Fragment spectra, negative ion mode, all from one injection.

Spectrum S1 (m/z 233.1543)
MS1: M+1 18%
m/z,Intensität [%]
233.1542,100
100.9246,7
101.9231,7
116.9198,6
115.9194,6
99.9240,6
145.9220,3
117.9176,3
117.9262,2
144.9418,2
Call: Likely inorganic or metal-containing ion. Eluted at 54.9 min. Collision energy 30.

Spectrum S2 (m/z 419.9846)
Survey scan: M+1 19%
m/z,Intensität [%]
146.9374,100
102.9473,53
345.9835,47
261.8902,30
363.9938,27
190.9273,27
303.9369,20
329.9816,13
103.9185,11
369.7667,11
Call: Likely inorganic or metal-containing ion. Eluted at 55.0 min. Collision energy 30.

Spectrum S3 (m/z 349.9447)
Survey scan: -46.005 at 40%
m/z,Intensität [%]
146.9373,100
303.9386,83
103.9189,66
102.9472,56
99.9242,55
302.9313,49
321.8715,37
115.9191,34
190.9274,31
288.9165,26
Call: Likely inorganic or metal-containing ion. Eluted at 55.0 min. Collision energy 30.

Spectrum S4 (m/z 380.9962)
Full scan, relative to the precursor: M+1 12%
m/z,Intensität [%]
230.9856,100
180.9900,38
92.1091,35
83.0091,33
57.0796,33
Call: Likely inorganic or metal-containing ion. A better scan would help confirm this. Eluted at 55.0 min. Collision energy 30.

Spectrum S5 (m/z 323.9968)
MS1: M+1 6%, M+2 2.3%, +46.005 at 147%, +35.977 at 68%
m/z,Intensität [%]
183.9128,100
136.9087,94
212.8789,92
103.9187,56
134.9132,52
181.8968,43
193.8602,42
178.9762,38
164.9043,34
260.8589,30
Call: Likely inorganic or metal-containing ion. Eluted at 55.0 min. Collision energy 30.

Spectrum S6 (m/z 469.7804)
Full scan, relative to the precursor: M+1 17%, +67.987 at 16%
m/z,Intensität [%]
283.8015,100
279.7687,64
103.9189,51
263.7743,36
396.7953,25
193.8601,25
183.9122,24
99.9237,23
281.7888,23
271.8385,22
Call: Likely inorganic or metal-containing ion. Eluted at 55.0 min. Collision energy 30.

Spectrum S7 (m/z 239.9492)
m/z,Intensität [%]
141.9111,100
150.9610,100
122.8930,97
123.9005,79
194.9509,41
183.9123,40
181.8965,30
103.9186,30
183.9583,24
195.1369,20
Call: Likely inorganic or metal-containing ion. Eluted at 55.0 min. Collision energy 30.

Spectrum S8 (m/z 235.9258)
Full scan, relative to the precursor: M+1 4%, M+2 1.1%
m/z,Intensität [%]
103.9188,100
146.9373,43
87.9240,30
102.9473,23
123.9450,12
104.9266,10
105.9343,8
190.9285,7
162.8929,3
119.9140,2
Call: Likely inorganic or metal-containing ion. Eluted at 55.1 min. Collision energy 30.

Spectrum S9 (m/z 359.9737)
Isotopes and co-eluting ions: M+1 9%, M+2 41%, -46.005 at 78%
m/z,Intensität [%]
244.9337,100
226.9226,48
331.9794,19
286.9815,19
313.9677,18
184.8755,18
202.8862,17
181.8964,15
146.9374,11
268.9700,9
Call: Likely inorganic or metal-containing ion. Eluted at 55.1 min. Collision energy 30.

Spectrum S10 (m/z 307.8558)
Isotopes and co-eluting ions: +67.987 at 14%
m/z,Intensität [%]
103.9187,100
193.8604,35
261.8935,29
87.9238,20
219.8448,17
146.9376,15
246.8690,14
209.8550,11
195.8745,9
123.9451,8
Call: Likely inorganic or metal-containing ion. Eluted at 55.1 min. Collision energy 30.

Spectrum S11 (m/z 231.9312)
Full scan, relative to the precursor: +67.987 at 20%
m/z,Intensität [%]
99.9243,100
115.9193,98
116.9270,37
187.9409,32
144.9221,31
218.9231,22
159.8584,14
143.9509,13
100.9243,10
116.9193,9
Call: Likely inorganic or metal-containing ion. Eluted at 55.1 min. Collision energy 30.

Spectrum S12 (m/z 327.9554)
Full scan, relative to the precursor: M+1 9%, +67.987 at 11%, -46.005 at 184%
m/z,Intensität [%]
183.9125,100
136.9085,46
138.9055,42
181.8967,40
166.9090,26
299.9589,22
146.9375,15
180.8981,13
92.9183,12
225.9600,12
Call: Likely inorganic or metal-containing ion. Eluted at 55.1 min. Collision energy 30.

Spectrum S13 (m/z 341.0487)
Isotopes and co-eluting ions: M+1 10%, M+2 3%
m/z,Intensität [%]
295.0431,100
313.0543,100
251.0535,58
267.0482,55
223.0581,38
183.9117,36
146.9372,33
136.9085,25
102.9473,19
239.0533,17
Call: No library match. Candidate ion formulas, none certain: C10H17N2O7S2-, score 0.08. Mass differences fit CO to 313.0543, CH2O2 to 295.0431, C2H2O3 to 267.0482. Eluted at 55.2 min. Collision energy 30.

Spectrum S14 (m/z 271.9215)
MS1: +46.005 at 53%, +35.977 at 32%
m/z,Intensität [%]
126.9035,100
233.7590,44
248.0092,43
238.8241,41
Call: Likely inorganic or metal-containing ion. Eluted at 55.2 min. Collision energy 30.

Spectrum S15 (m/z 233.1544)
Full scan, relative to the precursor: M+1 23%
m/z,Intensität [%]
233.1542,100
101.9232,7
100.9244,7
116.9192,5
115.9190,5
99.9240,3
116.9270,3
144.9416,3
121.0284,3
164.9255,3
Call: Likely inorganic or metal-containing ion. Eluted at 55.2 min. Collision energy 30.

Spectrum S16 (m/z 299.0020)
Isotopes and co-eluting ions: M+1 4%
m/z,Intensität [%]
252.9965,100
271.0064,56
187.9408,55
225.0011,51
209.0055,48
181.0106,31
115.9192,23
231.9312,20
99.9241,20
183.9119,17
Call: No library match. No formula scored well. Mass differences fit CH2O2 to 252.9965, C2H2O3 to 225.0011. Eluted at 55.2 min. Collision energy 30.

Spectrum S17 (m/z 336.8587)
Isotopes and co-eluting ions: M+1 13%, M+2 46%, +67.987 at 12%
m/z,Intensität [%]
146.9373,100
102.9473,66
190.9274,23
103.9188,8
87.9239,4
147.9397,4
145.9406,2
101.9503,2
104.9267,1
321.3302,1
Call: Likely inorganic or metal-containing ion. Eluted at 55.2 min. Collision energy 30.

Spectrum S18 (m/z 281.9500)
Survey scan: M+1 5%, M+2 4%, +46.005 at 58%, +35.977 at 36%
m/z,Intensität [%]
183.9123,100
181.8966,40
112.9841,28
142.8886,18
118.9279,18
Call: Likely inorganic or metal-containing ion. Eluted at 55.3 min. Collision energy 30.

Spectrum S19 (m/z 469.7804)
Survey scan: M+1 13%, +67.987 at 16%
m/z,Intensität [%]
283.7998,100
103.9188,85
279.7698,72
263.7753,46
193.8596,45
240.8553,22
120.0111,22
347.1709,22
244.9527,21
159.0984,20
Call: Likely inorganic or metal-containing ion. Eluted at 55.3 min. Collision energy 30.

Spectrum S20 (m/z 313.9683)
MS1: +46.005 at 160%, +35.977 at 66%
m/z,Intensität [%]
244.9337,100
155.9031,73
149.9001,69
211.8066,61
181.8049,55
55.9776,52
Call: Likely inorganic or metal-containing ion. Eluted at 55.3 min. Collision energy 30.

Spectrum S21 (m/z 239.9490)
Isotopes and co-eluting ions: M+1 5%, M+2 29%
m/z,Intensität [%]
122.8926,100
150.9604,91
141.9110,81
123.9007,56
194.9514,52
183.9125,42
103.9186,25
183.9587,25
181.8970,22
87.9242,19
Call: Likely inorganic or metal-containing ion. Eluted at 55.3 min. Collision energy 30.

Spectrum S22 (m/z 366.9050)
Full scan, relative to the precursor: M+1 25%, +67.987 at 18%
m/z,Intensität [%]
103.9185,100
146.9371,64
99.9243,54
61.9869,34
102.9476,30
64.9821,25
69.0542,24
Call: Likely inorganic or metal-containing ion. Eluted at 55.3 min. Collision energy 30.

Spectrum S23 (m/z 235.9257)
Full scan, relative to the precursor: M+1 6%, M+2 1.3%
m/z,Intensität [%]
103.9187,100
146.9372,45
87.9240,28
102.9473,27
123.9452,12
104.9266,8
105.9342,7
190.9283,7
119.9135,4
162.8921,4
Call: Likely inorganic or metal-containing ion. Eluted at 55.4 min. Collision energy 30.

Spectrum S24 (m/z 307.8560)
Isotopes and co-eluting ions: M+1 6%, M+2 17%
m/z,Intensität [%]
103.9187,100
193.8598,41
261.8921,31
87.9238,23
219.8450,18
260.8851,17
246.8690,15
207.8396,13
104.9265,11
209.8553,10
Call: Likely inorganic or metal-containing ion. Eluted at 55.4 min. Collision energy 30.

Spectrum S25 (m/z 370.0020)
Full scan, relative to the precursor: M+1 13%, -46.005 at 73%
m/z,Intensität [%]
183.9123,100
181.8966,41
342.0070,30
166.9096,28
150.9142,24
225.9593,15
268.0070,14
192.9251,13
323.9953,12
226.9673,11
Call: Likely inorganic or metal-containing ion. Eluted at 55.4 min. Collision energy 30.

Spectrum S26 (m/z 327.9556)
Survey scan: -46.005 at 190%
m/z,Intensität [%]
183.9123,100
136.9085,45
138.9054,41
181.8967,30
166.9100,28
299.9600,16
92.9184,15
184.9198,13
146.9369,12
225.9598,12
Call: Likely inorganic or metal-containing ion. Eluted at 55.4 min. Collision energy 30.

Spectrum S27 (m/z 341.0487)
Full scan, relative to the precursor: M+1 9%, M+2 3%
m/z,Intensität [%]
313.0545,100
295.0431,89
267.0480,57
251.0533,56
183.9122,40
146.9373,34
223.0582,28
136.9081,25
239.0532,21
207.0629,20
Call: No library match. No formula scored well. Mass differences fit CO to 313.0545, CH2O2 to 295.0431, C2H2O3 to 267.0480. Eluted at 55.4 min. Collision energy 30.

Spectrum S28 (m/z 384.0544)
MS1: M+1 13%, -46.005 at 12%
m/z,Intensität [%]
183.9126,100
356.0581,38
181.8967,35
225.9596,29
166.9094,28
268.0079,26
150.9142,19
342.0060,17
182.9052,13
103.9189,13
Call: Likely inorganic or metal-containing ion. Eluted at 55.5 min. Collision energy 30.

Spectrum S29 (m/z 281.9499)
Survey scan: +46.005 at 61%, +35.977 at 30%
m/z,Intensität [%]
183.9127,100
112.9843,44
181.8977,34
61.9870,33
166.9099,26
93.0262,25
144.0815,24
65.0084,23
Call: Likely inorganic or metal-containing ion. Eluted at 55.5 min. Collision energy 30.

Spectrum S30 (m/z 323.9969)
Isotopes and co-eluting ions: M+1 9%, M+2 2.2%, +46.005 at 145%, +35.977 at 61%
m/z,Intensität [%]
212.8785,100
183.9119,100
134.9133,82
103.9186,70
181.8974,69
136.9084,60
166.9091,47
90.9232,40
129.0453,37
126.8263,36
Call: Likely inorganic or metal-containing ion. Eluted at 55.6 min. Collision energy 30.

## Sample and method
Species named by the depositors: Reticulitermes speratus
Acquired on: Q Exactive
Run details: isolate: PKMC_MT552; tissue: Primary king midgut content; organism: Reticulitermes speratus
